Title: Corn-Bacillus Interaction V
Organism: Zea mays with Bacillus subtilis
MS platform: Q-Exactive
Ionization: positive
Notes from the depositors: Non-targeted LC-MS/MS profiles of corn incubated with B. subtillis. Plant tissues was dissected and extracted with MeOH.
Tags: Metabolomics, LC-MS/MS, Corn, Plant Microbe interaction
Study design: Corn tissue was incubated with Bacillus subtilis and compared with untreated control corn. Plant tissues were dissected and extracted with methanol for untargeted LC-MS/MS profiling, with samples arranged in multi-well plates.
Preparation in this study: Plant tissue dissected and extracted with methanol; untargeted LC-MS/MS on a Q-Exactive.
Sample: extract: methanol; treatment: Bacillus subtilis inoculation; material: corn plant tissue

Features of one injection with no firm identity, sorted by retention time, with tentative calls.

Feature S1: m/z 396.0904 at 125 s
main peaks, 15-100%: [185.042 [C6H10NaO5+], 203.053 [C6H12NaO6+], 231.048 [C7H12NaO7+]]
other peaks, 0-15%: [186.046, 232.051, 379.088, 396.090 [precursor]]
What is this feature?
Likely DIMBOA + O-Hex, COc1ccc2c(c1)OC(OC1OC(CO)C(O)C(O)C1O)C(=O)N2O or a close isomer (C15H19NO10, [M+Na]+). Estimated probability 0.85.
Structure candidates for C15H19NO10 [M+Na]+, most likely first: DIMBOA + O-Hex, COc1ccc2c(c1)OC(OC1OC(CO)C(O)C(O)C1O)C(=O)N2O 0.85; something else 0.15

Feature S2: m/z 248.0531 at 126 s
main peaks, 15-100%: [84.960, 85.029 [C4H5O2+], 97.028 [C5H5O2+], 124.087, 127.041 [C9H5N+•], 160.037 [C7H7NNaO2+], 248.053 [precursor]]
other peaks, 0-15%: [81.035 [C5H5O+], 83.011 [C2H4NaO2+], 87.008 [C3H3O3+], 98.976, 99.045 [C5H7O2+], 102.971, 109.030 [C6H5O2+], 116.987, 120.982, 136.112, 158.998, 165.044, 166.052, 173.010, 176.146, 177.010, 178.052, 186.151, 188.034 [C10H6NO3+], 194.048, 240.022]
Identity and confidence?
Ion C10H11NNaO5+, likely [M+Na]+ of C10H11NO5; structure open. This scan alone may not settle the call. Estimated probability 0.76.

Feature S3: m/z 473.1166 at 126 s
main peaks, 15-100%: [248.053 [C10H11NNaO5+]]
other peaks, 0-15%: [160.039 [C9H6NO2+], 193.047 [C8H10NaO4+], 225.073, 249.056, 387.127]
What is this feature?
Tentative composition C20H22N2NaO10+. Estimated probability 0.57.

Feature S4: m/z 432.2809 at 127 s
main peaks, 15-100%: [89.060 [C4H9O2+ (*CCOCCO)], 133.086 [C6H13O3+ (*CCOCCOCCO)], 177.112 [C8H17O4+ (*CCOCCOCCOCCO)], 415.254 [C18H39O10+]]
other peaks, 0-15%: [87.044 [C4H7O2+], 90.064, 134.089, 166.053, 194.045, 221.139 [C10H21O5+ (*CCOCCOCCOCCOCCO)], 416.265]
Identity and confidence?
Likely Nonaethylene glycol, OCCOCCOCCOCCOCCOCCOCCOCCOCCO (C18H38O10, [M+NH4]+). Class: Organooxygen compounds. Estimated probability 0.87.
Structure candidates for C18H38O10 [M+NH4]+, most likely first: Nonaethylene glycol, OCCOCCOCCOCCOCCOCCOCCOCCOCCO 0.87; something else 0.13

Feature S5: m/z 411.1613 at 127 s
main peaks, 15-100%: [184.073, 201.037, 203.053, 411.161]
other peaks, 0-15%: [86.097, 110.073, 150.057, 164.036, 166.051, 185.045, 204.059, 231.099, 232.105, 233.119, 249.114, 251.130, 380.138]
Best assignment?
Mass differences fit C6H12O6 to 231.099. Small ions: 86.097 C5H12N+.

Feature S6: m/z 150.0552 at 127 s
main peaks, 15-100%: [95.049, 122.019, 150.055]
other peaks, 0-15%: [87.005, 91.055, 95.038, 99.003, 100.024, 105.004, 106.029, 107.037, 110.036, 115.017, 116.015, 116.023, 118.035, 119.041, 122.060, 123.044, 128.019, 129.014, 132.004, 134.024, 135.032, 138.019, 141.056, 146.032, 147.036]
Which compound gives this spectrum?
Tentative composition C8H8NO2+.

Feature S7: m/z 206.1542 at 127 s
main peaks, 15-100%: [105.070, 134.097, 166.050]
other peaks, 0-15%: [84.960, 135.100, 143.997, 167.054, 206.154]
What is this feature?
Tentative composition C13H20NO+. Some main peaks are unassigned, so the spectrum may be mixed.

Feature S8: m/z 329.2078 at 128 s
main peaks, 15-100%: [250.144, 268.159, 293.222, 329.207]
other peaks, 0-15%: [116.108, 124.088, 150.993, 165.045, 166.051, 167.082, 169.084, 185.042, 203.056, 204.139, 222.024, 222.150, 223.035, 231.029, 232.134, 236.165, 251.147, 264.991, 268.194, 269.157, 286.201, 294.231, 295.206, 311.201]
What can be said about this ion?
Mass differences fit HNCO to 286.201.

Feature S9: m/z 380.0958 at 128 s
main peaks, 15-100%: [95.010 [C3H4NaO2+], 96.018, 97.026 [C3H6NaO2+], 113.021 [C3H6NaO3+], 114.029, 125.021 [C4H6NaO3+], 127.037 [C4H8NaO3+], 128.045, 141.052 [C5H10NaO3+], 157.047 [C5H10NaO4+], 158.055, 169.047 [C6H10NaO4+], 170.021 [C8H5NNaO2+], 185.042 [C6H10NaO5+], 186.050, 218.041 [C9H9NNaO4+], 337.088 [C14H18NaO8+], 349.077 [C14H16NNaO8+•], 350.081, 380.096 [precursor]]
other peaks, 0-15%: [83.011 [C2H4NaO2+], 110.034, 139.037 [C5H8NaO3+], 156.039, 168.040, 200.032 [C9H7NNaO3+], 201.037 [C6H10NaO6+], 231.051 [C9H11O7+]]
Which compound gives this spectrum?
Ion C15H19NNaO9+, likely [M+Na]+ of C15H19NO9; structure open. Estimated probability 0.81.
Structure candidates for C15H19NO9 [M+Na]+, most likely first: CON1C(=O)C(OC2OC(CO)C(O)C(O)C2O)Oc2ccccc21 0.45; something else 0.55

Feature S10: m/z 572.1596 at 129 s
main peaks, 15-100%: [95.011 [C3H4NaO2+], 113.021 [C3H6NaO3+], 141.052 [C5H10NaO3+], 157.047 [C5H10NaO4+], 169.047 [C6H10NaO4+], 185.042 [C6H10NaO5+], 201.037 [C6H10NaO6+], 202.044, 203.053 [C6H12NaO6+], 245.064 [C8H14NaO7+], 259.078 [C9H16NaO7+], 287.073 [C10H16NaO8+], 303.105, 319.100 [C11H20NaO9+], 331.099 [C12H20NaO9+], 347.095, 348.100, 365.106, 393.100, 541.140 [C21H28NNaO14+•], 542.145]
other peaks, 0-15%: [83.010 [C2H4NaO2+], 84.018, 96.019, 112.013, 126.030, 166.052, 257.064]
What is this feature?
Tentative composition C22H31NNaO15+. Estimated probability 0.64.

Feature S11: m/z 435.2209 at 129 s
main peaks, 15-100%: [435.220 [precursor]]
other peaks, 0-15%: [166.052, 238.071, 273.167 [C12H26NaO5+], 274.170]
What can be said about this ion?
Ion C18H36NaO10+, likely [M+Na]+ of C18H36O10; structure open. This scan alone may not settle the call. Estimated probability 0.89.

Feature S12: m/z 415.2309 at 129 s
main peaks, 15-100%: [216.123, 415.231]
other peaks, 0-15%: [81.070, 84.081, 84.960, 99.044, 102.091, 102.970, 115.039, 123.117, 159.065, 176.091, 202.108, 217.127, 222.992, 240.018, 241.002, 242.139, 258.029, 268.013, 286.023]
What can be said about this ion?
Small ions: 123.117 C9H15+, 115.039 C5H7O3+, 84.081 C5H10N+, 81.070 C6H9+.

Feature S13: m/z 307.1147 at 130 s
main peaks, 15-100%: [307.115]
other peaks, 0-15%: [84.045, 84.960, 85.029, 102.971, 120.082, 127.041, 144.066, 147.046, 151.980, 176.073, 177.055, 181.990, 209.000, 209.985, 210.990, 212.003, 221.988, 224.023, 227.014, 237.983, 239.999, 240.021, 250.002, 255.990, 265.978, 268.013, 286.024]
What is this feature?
Small ions: 144.066 C6H10NO3+, 85.029 C4H5O2+, 84.045 C4H6NO+.

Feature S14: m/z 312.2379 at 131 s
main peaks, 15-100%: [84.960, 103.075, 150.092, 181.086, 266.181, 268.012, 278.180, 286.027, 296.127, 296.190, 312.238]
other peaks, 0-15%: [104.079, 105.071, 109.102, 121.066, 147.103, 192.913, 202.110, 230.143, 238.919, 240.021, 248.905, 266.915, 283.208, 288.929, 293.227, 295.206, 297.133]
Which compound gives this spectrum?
Small ions: 105.071 C8H9+.

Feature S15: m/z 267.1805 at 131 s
main peaks, 15-100%: [103.075 [C5H11O2+]]
other peaks, 0-15%: [84.960, 87.081 [C5H11O+], 89.061 [C4H9O2+], 104.080, 111.006, 136.063, 145.030, 147.102 [C7H15O3+], 164.073, 177.055, 180.104, 221.122, 222.080, 234.153, 235.154 [C11H23O5+], 267.182 [precursor]]
Identity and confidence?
[M+H]+ of C12H26O6; best candidate, uncertain: 2,5,8,11,14,17-Hexaoxaoctadecane, COCCOCCOCCOCCOCCOC. Class: Organooxygen compounds. Estimated probability 0.58.
Structure candidates for C12H26O6 [M+H]+, most likely first: 2,5,8,11,14,17-Hexaoxaoctadecane, COCCOCCOCCOCCOCCOC 0.58; something else 0.42

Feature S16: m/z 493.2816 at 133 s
main peaks, 15-100%: [155.118 [C8H15N2O+], 265.086 [C17H13O3+], 493.281 [precursor]]
other peaks, 0-15%: [84.081 [C5H10N+], 98.096 [C6H12N+], 100.076 [C5H10NO+], 112.112 [C7H14N+], 119.049 [C8H7O+], 120.057 [C8H8O+•], 129.139 [C7H17N2+], 156.122, 169.134 [C9H17N2O+], 212.176 [C11H22N3O+], 214.191 [C11H24N3O+], 229.203 [C11H25N4O+], 251.070 [C16H11O3+], 252.073, 253.087 [C16H13O3+], 266.089, 269.081, 322.144 [C20H20NO3+], 348.159 [C22H22NO3+], 419.195 [C25H27N2O4+], 450.240 [C26H32N3O4+], 451.251, 464.254 [C27H34N3O4+], 465.257, 476.254 [C28H34N3O4+]]
Best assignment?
[M+H]+ of C28H36N4O4; a weak lead is O=C1C2c3cc(ccc3OC2c2ccc(O)cc2)C2CC(O)=NCCCN1CCCCNCCCN2 or something close to it. Class: 2-arylbenzofuran flavonoids. Estimated probability 0.52.
Structure candidates for C28H36N4O4 [M+H]+, most likely first: O=C1C2c3cc(ccc3OC2c2ccc(O)cc2)C2CC(O)=NCCCN1CCCCNCCCN2 0.35; O=C1CC2NCCCNCCCCN(CCCN1)C(=O)C=Cc1ccc(O)c(c1)Oc1ccc2cc1 0.12; O=C1CC2NCCCNCCCCN(CCCN1)C(=O)C1c3c(cccc32)OC1c1ccc(O)cc1 0.11; O=C1CC2NCCCCNCCCN(CCCN1)C(=O)C1c3cc2ccc3OC1c1ccc(O)cc1 0.06; something else 0.36

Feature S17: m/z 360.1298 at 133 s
main peaks, 15-100%: [85.029 [C4H5O2+], 97.028 [C5H5O2+], 107.049 [C7H7O+], 127.039 [C6H7O3+], 145.050 [C6H9O4+], 163.039 [C9H7O3+]]
other peaks, 0-15%: [81.035 [C5H5O+], 87.009 [C3H3O3+], 99.045 [C5H7O2+], 105.018 [C3H5O4+], 109.028 [C6H5O2+], 121.066, 135.044 [C8H7O2+], 145.029 [C9H5O2+], 145.101 [C11H13+], 149.060 [C9H9O2+], 159.029 [C6H7O5+], 164.044, 181.086 [C10H13O3+], 231.050 [C9H11O7+], 268.158]
What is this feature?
Ion C15H22NO9+, likely [M+NH4]+ of C15H18O9; structure open. Estimated probability 0.91.
Structure candidates for C15H18O9 [M+NH4]+, most likely first: Glucocaffeic acid, O=C(O)C=Cc1ccc(OC2OC(CO)C(O)C(O)C2O)c(O)c1 0.09; Caffeic acid hexoside, O=C(C=Cc1ccc(O)c(O)c1)OC1OC(CO)C(O)C(O)C1O 0.08; something else 0.83

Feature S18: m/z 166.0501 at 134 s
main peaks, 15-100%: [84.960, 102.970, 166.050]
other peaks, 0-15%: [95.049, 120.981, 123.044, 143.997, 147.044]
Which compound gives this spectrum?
The ion is C8H8NO3+. May be an in-source fragment. Some main peaks are unassigned, so the spectrum may be mixed.

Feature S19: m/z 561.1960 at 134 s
main peaks, 15-100%: [561.196 [precursor]]
other peaks, 0-15%: [80.922, 83.011 [C2H4NaO2+], 85.029 [C4H5O2+], 95.011 [C3H4NaO2+], 107.050 [C7H7O+], 112.014, 113.021 [C3H6NaO3+], 115.935, 147.046, 161.045 [C6H9O5+], 163.041, 177.056 [C10H9O3+], 180.162, 185.042 [C6H10NaO5+], 201.040 [C8H9O6+], 202.060 [C10H11NaO3+•], 203.056 [C8H11O6+], 232.074 [C13H12O4+•], 351.121 [C19H20NaO5+], 352.136, 381.125, 399.148]
Which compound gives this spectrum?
[M+Na]+ of C26H34O12; a weak lead is COc1cc(C(OC2OC(CO)C(O)C(O)C2O)C(CO)Oc2ccc(C=CCO)cc2OC)ccc1O or something close to it. Class: Organooxygen compounds. Estimated probability 0.53.
Structure candidates for C26H34O12 [M+Na]+, most likely first: COc1cc(C(OC2OC(CO)C(O)C(O)C2O)C(CO)Oc2ccc(C=CCO)cc2OC)ccc1O 0.23; COc1ccc(C(OC2OC(CO)C(O)C(O)C2O)C(CO)Oc2ccc(C=CCO)cc2OC)cc1O 0.10; Citrusin A, COc1cc(C=CCO)ccc1OC(CO)C(O)c1ccc(OC2OC(CO)C(O)C(O)C2O)c(OC)c1 0.06; COc1cc(C(O)C(COC2OC(CO)C(O)C(O)C2O)Oc2ccc(C=CCO)cc2OC)ccc1O 0.05; something else 0.56
